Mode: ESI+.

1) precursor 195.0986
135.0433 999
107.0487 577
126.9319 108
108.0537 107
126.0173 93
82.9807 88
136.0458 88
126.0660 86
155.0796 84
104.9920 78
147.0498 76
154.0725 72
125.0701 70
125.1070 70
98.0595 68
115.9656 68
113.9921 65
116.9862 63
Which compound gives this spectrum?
Fragments with one fitting formula: 126.0660 C5H8N3O+, 125.1070 C7H13N2+. tR 291 s.

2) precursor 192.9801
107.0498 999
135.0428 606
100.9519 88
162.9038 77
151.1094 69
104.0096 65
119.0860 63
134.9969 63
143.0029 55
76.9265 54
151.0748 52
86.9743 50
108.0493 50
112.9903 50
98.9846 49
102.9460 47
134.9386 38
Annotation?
No annotation. tR 150 s.

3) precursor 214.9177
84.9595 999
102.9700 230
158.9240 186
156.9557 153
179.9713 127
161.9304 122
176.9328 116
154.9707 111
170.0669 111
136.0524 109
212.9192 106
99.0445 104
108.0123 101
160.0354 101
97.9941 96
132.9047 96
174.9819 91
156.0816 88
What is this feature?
Reads as inorganic or metal-containing ion. tR 209 s.

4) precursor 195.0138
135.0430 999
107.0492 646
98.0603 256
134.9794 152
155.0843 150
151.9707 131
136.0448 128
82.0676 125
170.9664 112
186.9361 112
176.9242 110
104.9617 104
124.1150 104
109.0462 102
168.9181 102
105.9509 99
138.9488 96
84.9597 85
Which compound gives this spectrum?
Not annotated. tR 114 s.

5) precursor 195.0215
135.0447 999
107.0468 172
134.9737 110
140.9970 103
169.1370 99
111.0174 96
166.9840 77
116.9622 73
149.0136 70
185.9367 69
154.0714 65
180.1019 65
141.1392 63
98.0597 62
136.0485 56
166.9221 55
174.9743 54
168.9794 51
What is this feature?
Ranked ion formulas (unconfirmed): C8H7N2O2S+ (16% of fragment height). tR 93 s.

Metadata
Mass spectrometer: maXis
Run type: blank
Method: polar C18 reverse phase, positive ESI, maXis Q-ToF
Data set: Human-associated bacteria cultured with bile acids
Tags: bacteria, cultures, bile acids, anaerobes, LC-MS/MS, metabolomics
